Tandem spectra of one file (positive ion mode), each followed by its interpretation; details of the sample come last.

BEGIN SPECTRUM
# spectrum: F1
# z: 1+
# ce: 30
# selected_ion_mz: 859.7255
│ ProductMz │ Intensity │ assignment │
│ 124.9995 │ 2 │  │
│ 184.0733 │ 100 │ C5H15NO4P+ │
END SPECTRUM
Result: Tentatively the lipid SM 44:1;O3 (C49H99N2O7P, [M+H]+). Retention 18.3 min.

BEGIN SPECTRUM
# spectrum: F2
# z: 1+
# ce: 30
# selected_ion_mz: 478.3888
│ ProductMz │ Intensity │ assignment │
│ 59.0604 │ 4 │  │
│ 88.1118 │ 100 │ C5H14N+ │
│ 199.8159 │ 2 │  │
END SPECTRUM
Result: Ion formula probably C29H52NO4+. Class: Steroids and steroid derivatives. Retention 18.4 min.

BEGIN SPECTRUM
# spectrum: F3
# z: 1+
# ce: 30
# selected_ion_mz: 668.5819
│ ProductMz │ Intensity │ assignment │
│ 81.0698 │ 34 │ C6H9+ │
│ 83.0850 │ 25 │ C6H11+ │
│ 95.0851 │ 43 │ C7H11+ │
│ 97.1012 │ 17 │ C7H13+ │
│ 109.1007 │ 26 │ C8H13+ │
│ 135.1173 │ 16 │ C10H15+ │
│ 181.9067 │ 16 │  │
│ 211.2069 │ 16 │  │
│ 250.2541 │ 20 │  │
│ 268.2635 │ 24 │ C17H34NO+ │
│ 286.2744 │ 25 │ C17H36NO2+ │
│ 369.3021 │ 24 │  │
│ 381.3008 │ 44 │  │
│ 383.3152 │ 100 │ C23H43O4+ │
│ 409.3312 │ 32 │ C25H45O4+ │
│ 423.3466 │ 56 │ C26H47O4+ │
│ 535.4734 │ 55 │ C37H61NO+• │
│ 549.4902 │ 31 │ C38H63NO+• │
END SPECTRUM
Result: Ion formula probably C40H78NO6+. Class: Glycerolipids. Retention 18.4 min.

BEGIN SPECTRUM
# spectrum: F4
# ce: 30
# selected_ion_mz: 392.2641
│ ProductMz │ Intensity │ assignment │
│ 56.0203 │ 3 │  │
│ 57.0698 │ 10 │ C4H9+ │
│ 71.0853 │ 15 │ C5H11+ │
│ 72.0887 │ 6 │  │
│ 88.1119 │ 9 │ C5H14N+ │
│ 99.0440 │ 4 │  │
│ 149.0231 │ 100 │ C8H5O3+ │
│ 150.0264 │ 40 │  │
│ 167.0342 │ 12 │ C8H7O4+ │
│ 168.0373 │ 5 │  │
│ 314.7664 │ 3 │  │
END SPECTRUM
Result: Ion formula probably C19H38NO7+. This ion alone may not settle the call. The spectrum may be mixed. Retention 18.4 min.

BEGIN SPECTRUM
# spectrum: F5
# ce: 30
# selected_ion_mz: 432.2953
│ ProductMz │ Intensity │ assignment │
│ 64.0362 │ 14 │  │
│ 88.1118 │ 100 │ C5H14N+ │
│ 135.0801 │ 17 │ C9H11O+ │
│ 241.9835 │ 14 │  │
END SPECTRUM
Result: Ion formula probably C22H42NO7+. The spectrum may be mixed. Retention 18.4 min.

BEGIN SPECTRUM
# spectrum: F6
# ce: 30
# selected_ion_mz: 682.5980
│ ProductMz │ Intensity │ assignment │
│ 95.0853 │ 100 │ C7H11+ │
│ 144.0715 │ 46 │  │
│ 266.9964 │ 46 │  │
│ 409.3356 │ 47 │  │
│ 423.3461 │ 100 │ C26H47O4+ │
│ 535.4706 │ 56 │ C34H63O4+ │
END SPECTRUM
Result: Ion formula probably C41H80NO6+. Retention 18.4 min.

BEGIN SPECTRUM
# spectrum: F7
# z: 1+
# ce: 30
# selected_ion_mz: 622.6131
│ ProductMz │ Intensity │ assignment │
│ 71.0855 │ 23 │ C5H11+ │
│ 81.0701 │ 12 │ C6H9+ │
│ 83.0855 │ 11 │ C6H11+ │
│ 85.1009 │ 17 │ C6H13+ │
│ 88.1119 │ 9 │ C5H14N+ │
│ 95.0554 │ 7 │  │
│ 95.0853 │ 13 │ C7H11+ │
│ 109.1010 │ 10 │ C8H13+ │
│ 151.0041 │ 7 │  │
│ 151.1142 │ 7 │  │
│ 245.2287 │ 8 │  │
│ 250.2533 │ 21 │ C17H32N+ │
│ 251.2559 │ 13 │  │
│ 337.2735 │ 100 │ C21H37O3+ │
│ 589.5626 │ 11 │  │
END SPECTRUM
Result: Likely the lipid Cer 40:1;O2 (C40H79NO3, [M+H]+). Retention 18.4 min.

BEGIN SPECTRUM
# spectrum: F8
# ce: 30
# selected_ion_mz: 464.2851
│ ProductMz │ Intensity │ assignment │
│ 74.0963 │ 100 │ C4H12N+ │
│ 88.1121 │ 23 │ C5H14N+ │
│ 102.1275 │ 16 │ C6H16N+ │
│ 115.0742 │ 14 │ C6H11O2+ │
END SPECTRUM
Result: Ion formula probably C22H42NO9+. This ion alone may not settle the call. The spectrum may be mixed. Retention 18.4 min.

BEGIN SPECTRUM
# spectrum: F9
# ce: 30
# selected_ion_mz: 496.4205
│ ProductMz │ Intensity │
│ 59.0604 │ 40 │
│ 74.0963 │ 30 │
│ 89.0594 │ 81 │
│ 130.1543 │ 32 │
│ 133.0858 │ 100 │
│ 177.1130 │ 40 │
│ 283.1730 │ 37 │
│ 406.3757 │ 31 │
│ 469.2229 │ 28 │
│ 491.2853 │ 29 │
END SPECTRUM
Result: Ion formula probably C26H58NO7+. A better scan would help confirm this. Retention 18.4 min.

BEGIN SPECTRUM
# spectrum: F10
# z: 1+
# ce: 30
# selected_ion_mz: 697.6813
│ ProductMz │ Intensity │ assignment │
│ 81.0332 │ 19 │ C5H5O+ │
│ 81.0698 │ 23 │ C6H9+ │
│ 83.0494 │ 17 │ C5H7O+ │
│ 83.0855 │ 18 │ C6H11+ │
│ 86.1140 │ 13 │  │
│ 95.0855 │ 23 │ C7H11+ │
│ 97.1009 │ 21 │ C7H13+ │
│ 109.1009 │ 16 │ C8H13+ │
│ 111.0438 │ 100 │ C6H7O2+ │
│ 111.1159 │ 16 │ C8H15+ │
│ 113.1300 │ 17 │  │
│ 123.1172 │ 21 │ C9H15+ │
│ 129.0543 │ 51 │ C6H9O3+ │
│ 250.2531 │ 30 │ C17H32N+ │
│ 267.2673 │ 24 │ C18H35O+ │
│ 363.9077 │ 13 │  │
│ 517.9851 │ 12 │  │
│ 578.5026 │ 16 │  │
END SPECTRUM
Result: C43H89N2O4+; most likely C43H85NO4 as [M+NH4]+. No structure assigned. A better scan would help confirm this. Retention 18.4 min.

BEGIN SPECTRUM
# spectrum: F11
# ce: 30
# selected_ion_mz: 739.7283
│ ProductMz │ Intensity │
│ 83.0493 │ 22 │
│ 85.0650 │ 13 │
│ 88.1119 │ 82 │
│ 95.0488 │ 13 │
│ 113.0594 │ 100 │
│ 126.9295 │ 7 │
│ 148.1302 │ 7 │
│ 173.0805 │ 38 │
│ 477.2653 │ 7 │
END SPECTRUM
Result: Formula candidates: C46H95N2O4+ (82% of fragment height). If C46H95N2O4+: fragments: 173.0805 C8H13O4+, 113.0594 C6H9O2+, 95.0488 C6H7O+, 88.1119 C5H14N+, 85.0650 C5H9O+, 83.0493 C5H7O+. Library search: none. Retention 18.4 min.

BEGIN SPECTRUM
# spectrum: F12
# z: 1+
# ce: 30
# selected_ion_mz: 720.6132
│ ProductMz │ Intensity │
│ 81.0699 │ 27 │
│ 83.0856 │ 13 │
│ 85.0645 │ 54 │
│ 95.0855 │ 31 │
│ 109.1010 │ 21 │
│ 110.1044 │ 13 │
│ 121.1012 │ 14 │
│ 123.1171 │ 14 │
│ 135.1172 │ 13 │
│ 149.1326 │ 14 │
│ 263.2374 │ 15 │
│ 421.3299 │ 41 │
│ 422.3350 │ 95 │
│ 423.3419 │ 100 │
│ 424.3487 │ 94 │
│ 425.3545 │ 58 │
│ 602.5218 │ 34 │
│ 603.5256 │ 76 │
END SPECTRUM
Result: Ion formula probably C44H82NO6+. Retention 18.4 min.

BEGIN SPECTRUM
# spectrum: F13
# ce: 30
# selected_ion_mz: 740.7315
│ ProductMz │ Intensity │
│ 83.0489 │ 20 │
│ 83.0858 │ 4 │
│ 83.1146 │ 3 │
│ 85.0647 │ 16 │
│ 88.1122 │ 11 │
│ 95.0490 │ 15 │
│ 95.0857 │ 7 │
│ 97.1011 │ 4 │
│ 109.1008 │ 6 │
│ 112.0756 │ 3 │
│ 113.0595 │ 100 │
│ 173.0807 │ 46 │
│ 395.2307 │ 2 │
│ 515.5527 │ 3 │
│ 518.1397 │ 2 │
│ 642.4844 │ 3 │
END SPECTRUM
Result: By mass alone: 173.0807 C8H13O4+, 113.0595 C6H9O2+, 109.1008 C8H13+, 95.0857 C7H11+, 95.0490 C6H7O+, 88.1122 C5H14N+, 85.0647 C5H9O+, 83.0489 C5H7O+. No confident formula. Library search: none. The spectrum may be mixed. Retention 18.4 min.

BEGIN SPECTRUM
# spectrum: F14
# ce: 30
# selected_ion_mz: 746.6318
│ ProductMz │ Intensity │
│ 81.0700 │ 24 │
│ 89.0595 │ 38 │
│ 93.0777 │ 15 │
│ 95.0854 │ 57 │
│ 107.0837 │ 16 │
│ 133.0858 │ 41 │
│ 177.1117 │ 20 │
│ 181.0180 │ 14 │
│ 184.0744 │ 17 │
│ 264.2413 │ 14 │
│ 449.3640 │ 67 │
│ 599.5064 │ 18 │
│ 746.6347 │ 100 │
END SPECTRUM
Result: By mass alone: 133.0858 C6H13O3+, 95.0854 C7H11+, 89.0595 C4H9O2+, 81.0700 C6H9+. Possible markers: 133.0858 (polyethylene glycol unit), 89.0595 (polyethylene glycol unit). No confident formula. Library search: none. Retention 18.4 min.

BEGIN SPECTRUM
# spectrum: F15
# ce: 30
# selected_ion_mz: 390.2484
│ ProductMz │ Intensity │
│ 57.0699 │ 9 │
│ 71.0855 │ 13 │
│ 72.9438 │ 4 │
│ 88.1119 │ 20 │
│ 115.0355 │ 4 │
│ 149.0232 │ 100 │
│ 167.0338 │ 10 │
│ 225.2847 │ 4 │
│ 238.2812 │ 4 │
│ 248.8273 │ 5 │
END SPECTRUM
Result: By mass alone: 88.1119 C5H14N+, 71.0855 C5H11+, 57.0699 C4H9+. No confident formula. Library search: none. Retention 18.4 min.

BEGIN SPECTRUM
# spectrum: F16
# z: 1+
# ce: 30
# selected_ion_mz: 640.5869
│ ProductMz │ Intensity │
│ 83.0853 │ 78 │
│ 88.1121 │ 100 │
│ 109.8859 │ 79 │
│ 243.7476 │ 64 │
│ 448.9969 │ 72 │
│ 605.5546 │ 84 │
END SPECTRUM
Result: Ion formula probably C39H78NO5+. Retention 18.4 min.

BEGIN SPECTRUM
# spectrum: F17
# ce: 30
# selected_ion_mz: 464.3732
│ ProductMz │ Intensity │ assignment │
│ 74.0962 │ 100 │ C4H12N+ │
│ 76.8881 │ 13 │  │
│ 88.1119 │ 45 │ C5H14N+ │
│ 107.8774 │ 15 │  │
│ 157.9794 │ 14 │  │
│ 238.9102 │ 12 │  │
END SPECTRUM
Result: Ion formula probably C28H50NO4+. The spectrum may be mixed. Retention 18.4 min.

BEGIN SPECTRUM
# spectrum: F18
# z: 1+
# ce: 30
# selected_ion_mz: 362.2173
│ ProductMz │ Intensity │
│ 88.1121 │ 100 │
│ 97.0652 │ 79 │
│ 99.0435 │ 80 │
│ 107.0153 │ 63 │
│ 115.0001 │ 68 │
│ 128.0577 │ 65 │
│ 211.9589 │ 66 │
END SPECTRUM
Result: Ion formula probably C17H32NO7+. A better scan would help confirm this. Some main peaks are unassigned, so the spectrum may be mixed. Retention 18.4 min.

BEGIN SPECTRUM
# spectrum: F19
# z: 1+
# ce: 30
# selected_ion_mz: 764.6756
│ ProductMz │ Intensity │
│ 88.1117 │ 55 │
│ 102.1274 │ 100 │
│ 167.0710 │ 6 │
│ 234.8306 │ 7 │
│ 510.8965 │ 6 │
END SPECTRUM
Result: Ion formula probably C47H90NO6+. Retention 18.4 min.

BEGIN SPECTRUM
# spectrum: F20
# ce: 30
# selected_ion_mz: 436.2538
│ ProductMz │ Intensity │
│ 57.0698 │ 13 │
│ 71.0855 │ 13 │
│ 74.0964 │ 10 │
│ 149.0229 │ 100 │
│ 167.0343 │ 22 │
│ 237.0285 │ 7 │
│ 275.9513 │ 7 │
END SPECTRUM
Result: By mass alone: 74.0964 C4H12N+, 71.0855 C5H11+, 57.0698 C4H9+. No confident formula. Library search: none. The spectrum may be mixed. Retention 18.4 min.

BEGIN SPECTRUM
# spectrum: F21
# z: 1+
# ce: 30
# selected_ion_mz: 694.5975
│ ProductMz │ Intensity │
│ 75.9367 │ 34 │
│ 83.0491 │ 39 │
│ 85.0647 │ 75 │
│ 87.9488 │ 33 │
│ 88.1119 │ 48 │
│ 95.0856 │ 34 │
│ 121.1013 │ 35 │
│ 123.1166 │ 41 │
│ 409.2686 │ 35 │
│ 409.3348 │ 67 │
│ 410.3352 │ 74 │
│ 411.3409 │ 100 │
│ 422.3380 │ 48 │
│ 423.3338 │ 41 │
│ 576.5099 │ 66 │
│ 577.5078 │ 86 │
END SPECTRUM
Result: Composition C42H80NO6+; not identified further. A better scan would help confirm this. Retention 18.4 min.

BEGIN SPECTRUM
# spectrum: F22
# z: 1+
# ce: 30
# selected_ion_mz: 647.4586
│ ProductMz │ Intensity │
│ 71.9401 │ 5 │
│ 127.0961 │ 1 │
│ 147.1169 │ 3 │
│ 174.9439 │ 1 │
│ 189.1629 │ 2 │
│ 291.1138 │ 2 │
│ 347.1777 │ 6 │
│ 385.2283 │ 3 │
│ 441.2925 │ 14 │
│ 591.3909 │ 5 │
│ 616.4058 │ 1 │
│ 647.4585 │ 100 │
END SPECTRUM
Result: Composition C42H64O3P+; not identified further. Retention 18.4 min.

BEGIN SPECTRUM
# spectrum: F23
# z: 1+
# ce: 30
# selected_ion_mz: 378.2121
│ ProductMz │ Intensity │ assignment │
│ 88.1120 │ 100 │ C5H14N+ │
│ 97.0646 │ 85 │ C6H9O+ │
│ 99.0436 │ 41 │ C5H7O2+ │
│ 115.0759 │ 39 │ C6H11O2+ │
END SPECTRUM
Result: Ion formula probably C17H32NO8+. A better scan would help confirm this. Retention 18.4 min.

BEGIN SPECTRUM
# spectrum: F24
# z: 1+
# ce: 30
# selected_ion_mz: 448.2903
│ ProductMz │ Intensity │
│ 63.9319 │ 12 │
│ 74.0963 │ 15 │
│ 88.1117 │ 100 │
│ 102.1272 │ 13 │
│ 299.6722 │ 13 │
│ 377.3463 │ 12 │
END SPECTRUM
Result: By mass alone: 102.1272 C6H16N+, 88.1117 C5H14N+, 74.0963 C4H12N+. Formula candidates: C22H42NO8+ (62% of fragment height). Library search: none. Retention 18.4 min.

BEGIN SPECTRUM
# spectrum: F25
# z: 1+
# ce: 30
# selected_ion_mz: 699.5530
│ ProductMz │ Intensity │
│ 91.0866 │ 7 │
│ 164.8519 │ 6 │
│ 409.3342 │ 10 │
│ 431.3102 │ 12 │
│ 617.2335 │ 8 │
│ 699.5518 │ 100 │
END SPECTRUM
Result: Ion formula probably C42H76NaO6+. A better scan would help confirm this. Retention 18.4 min.

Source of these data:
Sample origin: Caenorhabditis elegans
Mass spectrometer: Thermo Orbitrap ID-X Tribrid
Medium: NGM plates with OP50, 51 mM NaCl
Method: positive mode lipidomics, C18
Time: day 1 adult
Material: whole worms (day 1 adults)
Genotype: wild type
Run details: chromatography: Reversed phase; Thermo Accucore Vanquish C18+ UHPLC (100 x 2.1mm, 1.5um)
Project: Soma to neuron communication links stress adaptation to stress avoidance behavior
